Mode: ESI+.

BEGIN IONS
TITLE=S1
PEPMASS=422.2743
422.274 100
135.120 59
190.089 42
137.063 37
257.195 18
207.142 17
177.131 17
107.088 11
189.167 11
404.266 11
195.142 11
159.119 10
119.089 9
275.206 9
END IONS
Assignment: Losses from the precursor: H2O to 404.266. Small ions: 159.119 C12H15+. RT = 502 s

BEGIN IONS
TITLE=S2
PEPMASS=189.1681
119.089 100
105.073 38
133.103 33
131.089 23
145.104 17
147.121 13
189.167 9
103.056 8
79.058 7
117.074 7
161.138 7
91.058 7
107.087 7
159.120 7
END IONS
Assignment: Losses from the precursor: C3H6 to 147.121. RT = 505 s

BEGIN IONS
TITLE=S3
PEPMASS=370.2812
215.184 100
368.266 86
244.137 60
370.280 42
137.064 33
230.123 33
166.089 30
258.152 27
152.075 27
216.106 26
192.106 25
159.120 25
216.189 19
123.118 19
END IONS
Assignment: Small ions: 123.118 C9H15+. RT = 513 s

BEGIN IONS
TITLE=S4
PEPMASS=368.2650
215.184 100 C13H27S+
368.264 58 C21H38NO2S+ precursor
244.138 42 C12H22NO2S+
159.121 29 C9H19S+
166.091 23 C6H16NO2S+
145.105 22 C8H17S+
216.105 21
258.152 16
230.125 15
245.147 12
173.135 12
131.088 11
216.187 11
133.106 9 C7H17S+
END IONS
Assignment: Tentative composition C21H38NO2S+. RT = 515 s

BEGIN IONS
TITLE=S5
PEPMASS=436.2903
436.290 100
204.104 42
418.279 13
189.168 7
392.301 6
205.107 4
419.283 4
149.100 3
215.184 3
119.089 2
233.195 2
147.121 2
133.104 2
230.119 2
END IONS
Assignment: Ranked ion formulas (unconfirmed): C25H42NO3S+, score 0.24. RT = 518 s

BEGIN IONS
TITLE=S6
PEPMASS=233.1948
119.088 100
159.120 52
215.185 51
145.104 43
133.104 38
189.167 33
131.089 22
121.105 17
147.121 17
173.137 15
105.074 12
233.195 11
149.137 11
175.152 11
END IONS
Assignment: Losses from the precursor: H2O to 215.185. RT = 519 s

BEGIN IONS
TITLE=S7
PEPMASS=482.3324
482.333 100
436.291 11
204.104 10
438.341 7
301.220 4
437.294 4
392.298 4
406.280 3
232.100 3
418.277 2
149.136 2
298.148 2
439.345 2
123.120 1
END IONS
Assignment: Ranked ion formulas (unconfirmed): C27H48NO4S+, score 0.09. RT = 522 s

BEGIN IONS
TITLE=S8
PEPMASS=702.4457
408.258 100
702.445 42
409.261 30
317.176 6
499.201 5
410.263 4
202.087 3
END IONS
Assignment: A weak lead: LPC 30:6, C38H66NO7P, [M+Na]+. Another ion of the same compound would help confirm this. RT = 523 s

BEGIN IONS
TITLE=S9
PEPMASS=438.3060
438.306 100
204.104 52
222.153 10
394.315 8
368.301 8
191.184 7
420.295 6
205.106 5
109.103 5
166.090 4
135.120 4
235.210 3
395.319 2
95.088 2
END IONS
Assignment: Ranked ion formulas (unconfirmed): C25H44NO3S+, score 0.23. RT = 525 s

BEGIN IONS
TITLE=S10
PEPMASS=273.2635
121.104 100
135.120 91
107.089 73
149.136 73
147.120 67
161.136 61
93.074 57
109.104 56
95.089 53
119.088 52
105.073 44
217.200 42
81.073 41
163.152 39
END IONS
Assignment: No confident match or formula. RT = 528 s

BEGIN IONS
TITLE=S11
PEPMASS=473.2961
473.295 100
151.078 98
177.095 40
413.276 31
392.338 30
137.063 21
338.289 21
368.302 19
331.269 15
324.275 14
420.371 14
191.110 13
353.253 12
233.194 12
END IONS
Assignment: Losses from the precursor: C2H4O2 to 413.276. RT = 529 s

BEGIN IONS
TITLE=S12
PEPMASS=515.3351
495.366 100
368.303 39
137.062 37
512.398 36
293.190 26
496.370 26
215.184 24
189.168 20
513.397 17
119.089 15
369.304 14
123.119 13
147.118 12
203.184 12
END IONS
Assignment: Small ions: 147.118 C11H15+, 123.119 C9H15+. RT = 538 s

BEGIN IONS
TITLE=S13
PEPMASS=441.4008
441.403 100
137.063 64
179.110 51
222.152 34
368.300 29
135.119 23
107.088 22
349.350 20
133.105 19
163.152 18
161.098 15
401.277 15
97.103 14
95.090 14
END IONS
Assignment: No annotation. RT = 542 s

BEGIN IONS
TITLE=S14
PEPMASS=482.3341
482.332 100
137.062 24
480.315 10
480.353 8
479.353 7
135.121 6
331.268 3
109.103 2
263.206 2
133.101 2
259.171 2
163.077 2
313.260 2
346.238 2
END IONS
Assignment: Small ions: 109.103 C8H13+. RT = 544 s

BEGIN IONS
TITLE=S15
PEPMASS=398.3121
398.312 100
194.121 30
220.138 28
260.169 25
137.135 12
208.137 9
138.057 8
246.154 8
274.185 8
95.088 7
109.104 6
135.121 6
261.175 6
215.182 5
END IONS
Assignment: Small ions: 138.057 C7H8NO2+. RT = 550 s

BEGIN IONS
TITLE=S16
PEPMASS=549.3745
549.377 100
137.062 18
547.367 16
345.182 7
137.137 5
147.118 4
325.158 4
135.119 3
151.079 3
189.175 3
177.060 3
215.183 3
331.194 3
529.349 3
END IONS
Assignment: Small ions: 147.118 C11H15+, 135.119 C10H15+. RT = 552 s

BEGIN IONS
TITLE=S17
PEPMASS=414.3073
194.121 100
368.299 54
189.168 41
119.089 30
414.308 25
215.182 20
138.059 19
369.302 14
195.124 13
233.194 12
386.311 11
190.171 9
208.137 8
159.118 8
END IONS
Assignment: Small ions: 159.118 C12H15+. RT = 555 s

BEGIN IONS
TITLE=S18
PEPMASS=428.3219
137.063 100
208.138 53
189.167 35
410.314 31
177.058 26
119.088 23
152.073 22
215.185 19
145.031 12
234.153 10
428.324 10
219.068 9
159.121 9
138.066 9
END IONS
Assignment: Losses from the precursor: H2O to 410.314. RT = 563 s

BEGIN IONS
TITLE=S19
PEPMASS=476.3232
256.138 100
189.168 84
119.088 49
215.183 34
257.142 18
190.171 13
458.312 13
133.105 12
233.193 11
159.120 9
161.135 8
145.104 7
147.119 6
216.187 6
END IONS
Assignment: Small ions: 147.119 C11H15+. RT = 565 s

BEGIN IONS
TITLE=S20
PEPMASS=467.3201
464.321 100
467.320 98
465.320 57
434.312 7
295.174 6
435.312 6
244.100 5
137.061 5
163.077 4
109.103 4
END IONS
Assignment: Tentative composition C27H47O4S+. Much of the strong signal is not assigned to this ion. RT = 569 s

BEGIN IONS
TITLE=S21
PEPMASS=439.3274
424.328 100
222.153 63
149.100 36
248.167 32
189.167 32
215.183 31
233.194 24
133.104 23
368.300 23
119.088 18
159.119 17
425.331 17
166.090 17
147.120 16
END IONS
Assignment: Small ions: 159.119 C12H15+. RT = 572 s

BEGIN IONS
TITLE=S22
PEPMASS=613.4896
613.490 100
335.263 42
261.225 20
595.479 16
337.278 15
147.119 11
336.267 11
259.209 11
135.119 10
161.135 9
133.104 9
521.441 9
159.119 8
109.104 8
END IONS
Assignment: Not annotated. RT = 575 s

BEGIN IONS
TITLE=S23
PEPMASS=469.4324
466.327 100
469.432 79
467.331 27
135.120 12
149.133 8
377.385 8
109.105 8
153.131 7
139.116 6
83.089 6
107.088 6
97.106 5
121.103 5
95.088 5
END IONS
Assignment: Small ions: 149.133 C11H17+, 121.103 C9H13+. RT = 577 s

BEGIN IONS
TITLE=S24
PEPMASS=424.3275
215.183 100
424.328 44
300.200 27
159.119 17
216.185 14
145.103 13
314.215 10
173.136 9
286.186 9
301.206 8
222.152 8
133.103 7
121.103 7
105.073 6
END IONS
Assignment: Small ions: 133.103 C10H13+, 121.103 C9H13+. RT = 578 s

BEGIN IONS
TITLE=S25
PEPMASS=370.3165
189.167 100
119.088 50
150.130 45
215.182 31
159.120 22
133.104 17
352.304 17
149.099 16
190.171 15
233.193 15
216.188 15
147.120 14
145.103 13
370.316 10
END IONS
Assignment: Small ions: 145.103 C11H13+. RT = 582 s

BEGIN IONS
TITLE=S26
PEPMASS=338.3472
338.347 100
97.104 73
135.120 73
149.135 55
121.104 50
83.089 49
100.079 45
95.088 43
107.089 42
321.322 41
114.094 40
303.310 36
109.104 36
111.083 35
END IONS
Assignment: Losses from the precursor: NH3 to 321.322. RT = 583 s

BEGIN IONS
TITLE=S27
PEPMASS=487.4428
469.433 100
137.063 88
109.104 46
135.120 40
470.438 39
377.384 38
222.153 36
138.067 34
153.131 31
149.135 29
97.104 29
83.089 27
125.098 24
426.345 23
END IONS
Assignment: Small ions: 125.098 C8H13O+. RT = 583 s

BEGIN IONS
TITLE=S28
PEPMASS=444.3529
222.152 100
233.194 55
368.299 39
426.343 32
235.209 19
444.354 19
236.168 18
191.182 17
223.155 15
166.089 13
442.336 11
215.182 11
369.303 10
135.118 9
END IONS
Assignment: Small ions: 166.089 C9H12NO2+, 135.118 C10H15+. Ranked ion formulas (unconfirmed): C25H50NO3S+, score 0.22. RT = 590 s

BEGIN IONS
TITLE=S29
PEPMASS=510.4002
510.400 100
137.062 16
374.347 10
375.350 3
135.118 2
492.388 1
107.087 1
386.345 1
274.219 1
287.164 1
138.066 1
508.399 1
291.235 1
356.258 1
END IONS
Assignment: Small ions: 135.118 C10H15+, 107.087 C8H11+. RT = 593 s

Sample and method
Source given for the study: food metagenome
MS platform: maXis
Material: food and beverage
Extract: ethanol
Method: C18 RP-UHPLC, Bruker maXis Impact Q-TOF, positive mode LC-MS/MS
Title: Global Foodomics dataset 3500
Accession: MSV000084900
